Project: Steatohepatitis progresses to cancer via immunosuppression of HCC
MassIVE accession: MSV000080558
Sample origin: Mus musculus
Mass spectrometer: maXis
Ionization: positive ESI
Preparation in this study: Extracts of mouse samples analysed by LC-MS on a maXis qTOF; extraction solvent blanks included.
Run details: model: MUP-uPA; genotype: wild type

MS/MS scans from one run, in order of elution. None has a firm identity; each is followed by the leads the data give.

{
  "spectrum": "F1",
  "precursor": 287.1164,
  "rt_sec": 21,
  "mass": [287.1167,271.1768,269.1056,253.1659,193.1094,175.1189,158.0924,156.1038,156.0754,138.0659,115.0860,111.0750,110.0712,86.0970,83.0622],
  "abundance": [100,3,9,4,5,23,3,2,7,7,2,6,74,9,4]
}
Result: C11H19N4O3S+; most likely C11H18N4O3S as [M+H]+. No structure assigned. Likely class: Carboxylic acids and derivatives. (p = 0.81).
Ranked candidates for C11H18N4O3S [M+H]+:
- Histidylmethionine, CSCCC(NC(=O)C(N)Cc1c[nH]cn1)C(=O)O 0.21
- methionylhistidine, CSCCC(N)C(=O)NC(Cc1cnc[nH]1)C(=O)O 0.06
- CSCCC(N)C(=O)OC(=O)C(N)Cc1cnc[nH]1 0.04
- something else 0.69
Peak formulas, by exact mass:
- m/z 287.1167 C11H19N4O3S+ (precursor)
- m/z 269.1056 C11H17N4O2S+
- m/z 175.1189 C6H15N4O2+
- m/z 158.0924 C6H12N3O2+
- m/z 138.0659 C6H8N3O+
- m/z 110.0712 C5H8N3+
- m/z 86.0970 C5H12N+

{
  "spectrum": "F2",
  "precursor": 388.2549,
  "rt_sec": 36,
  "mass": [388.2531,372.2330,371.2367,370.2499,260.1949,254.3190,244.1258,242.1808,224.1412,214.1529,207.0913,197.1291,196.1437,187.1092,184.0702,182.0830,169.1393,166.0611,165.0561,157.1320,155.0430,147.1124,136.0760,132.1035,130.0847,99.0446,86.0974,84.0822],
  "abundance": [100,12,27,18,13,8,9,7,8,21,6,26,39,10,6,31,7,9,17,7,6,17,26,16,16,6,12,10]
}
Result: Ion formula probably C17H34N5O5+. A better scan would help confirm this. (p = 0.73).
Ranked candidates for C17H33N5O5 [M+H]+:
- glutaminylleucyllysine, CC(C)CC(NC(=O)C(N)CCC(N)=O)C(=O)NC(CCCCN)C(=O)O 0.10
- glutaminylisoleucyllysine, CCC(C)C(NC(=O)C(N)CCC(N)=O)C(=O)NC(CCCCN)C(=O)O 0.06
- something else 0.84
Peak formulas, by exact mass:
- m/z 388.2531 C17H34N5O5+ (precursor)
- m/z 224.1412 C13H20O3+•
- m/z 207.0913 C14H11N2+
- m/z 197.1291 C10H17N2O2+
- m/z 196.1437 C10H18N3O+
- m/z 187.1092 C11H13N3+•
- m/z 182.0830 C12H10N2+•
- m/z 165.0561 C12H7N+•
- m/z 147.1124 C6H15N2O2+
- m/z 136.0760 C8H10NO+
- m/z 99.0446 C5H7O2+

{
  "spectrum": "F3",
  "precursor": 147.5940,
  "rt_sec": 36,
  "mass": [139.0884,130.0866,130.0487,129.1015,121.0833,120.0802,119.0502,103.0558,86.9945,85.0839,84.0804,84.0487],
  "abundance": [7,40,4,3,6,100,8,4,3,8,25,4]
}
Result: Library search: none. No formula scored well.

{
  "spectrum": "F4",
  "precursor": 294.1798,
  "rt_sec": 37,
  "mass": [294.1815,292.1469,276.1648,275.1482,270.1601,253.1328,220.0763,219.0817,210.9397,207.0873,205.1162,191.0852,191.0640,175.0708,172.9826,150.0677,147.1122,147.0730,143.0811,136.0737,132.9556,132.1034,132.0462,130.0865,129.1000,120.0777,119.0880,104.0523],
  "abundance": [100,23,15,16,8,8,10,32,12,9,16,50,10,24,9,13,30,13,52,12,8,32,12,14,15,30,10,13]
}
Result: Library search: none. No formula scored well. Small ions: 147.1122 C6H15N2O2+, 143.0811 C6H11N2O2+, 130.0865 C6H12NO2+.

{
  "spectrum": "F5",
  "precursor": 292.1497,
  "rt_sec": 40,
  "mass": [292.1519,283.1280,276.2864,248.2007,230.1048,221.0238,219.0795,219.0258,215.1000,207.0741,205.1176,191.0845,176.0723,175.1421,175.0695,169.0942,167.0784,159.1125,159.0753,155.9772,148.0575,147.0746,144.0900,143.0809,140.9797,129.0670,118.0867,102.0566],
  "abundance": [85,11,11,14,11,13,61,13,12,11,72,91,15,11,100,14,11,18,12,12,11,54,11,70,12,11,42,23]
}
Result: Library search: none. No formula scored well. Small ions: 159.0753 C6H11N2O3+, 143.0809 C6H11N2O2+, 118.0867 C5H12NO2+.

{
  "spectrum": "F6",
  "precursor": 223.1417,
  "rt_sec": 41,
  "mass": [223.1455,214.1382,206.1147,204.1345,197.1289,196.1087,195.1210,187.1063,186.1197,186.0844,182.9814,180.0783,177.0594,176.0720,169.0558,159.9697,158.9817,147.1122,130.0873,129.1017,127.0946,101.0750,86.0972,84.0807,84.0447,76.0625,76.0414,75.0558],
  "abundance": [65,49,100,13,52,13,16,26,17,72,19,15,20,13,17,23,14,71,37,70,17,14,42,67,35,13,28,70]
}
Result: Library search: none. No formula scored well. Mass differences fit NH3 to 206.1147. Small ions: 147.1122 C6H15N2O2+, 86.0972 C5H12N+, 84.0807 C5H10N+, 84.0447 C4H6NO+, 75.0558 C2H7N2O+.

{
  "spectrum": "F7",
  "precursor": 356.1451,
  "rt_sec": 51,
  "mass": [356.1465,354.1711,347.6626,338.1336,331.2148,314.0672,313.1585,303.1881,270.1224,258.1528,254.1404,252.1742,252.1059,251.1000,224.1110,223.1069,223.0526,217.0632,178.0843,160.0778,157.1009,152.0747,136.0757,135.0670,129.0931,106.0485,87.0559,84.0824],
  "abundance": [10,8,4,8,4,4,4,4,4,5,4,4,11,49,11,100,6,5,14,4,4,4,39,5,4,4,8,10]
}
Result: C15H22N3O7+; most likely C15H21N3O7 as [M+H]+. No structure assigned. (p = 0.84).
Ranked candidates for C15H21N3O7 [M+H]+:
- Ser-Tyr-Ser, NC(CO)C(=O)NC(Cc1ccc(O)cc1)C(=O)NC(CO)C(=O)O 0.19
- Tyr-Ser-Ser, NC(Cc1ccc(O)cc1)C(=O)NC(CO)C(=O)NC(CO)C(=O)O 0.13
- something else 0.68
Peak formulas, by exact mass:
- m/z 356.1465 C15H22N3O7+ (precursor)
- m/z 338.1336 C15H20N3O6+
- m/z 223.1069 C11H15N2O3+
- m/z 157.1009 C12H13+
- m/z 136.0757 C8H10NO+
- m/z 87.0559 C3H7N2O+

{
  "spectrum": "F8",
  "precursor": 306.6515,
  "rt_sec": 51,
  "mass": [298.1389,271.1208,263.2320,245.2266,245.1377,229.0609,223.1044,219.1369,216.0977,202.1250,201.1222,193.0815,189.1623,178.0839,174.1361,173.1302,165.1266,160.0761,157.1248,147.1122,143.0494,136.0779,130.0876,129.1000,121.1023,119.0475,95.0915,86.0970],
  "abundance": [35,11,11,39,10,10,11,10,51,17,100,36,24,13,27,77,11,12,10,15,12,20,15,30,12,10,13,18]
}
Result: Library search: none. No formula scored well. Small ions: 86.0970 C5H12N+.
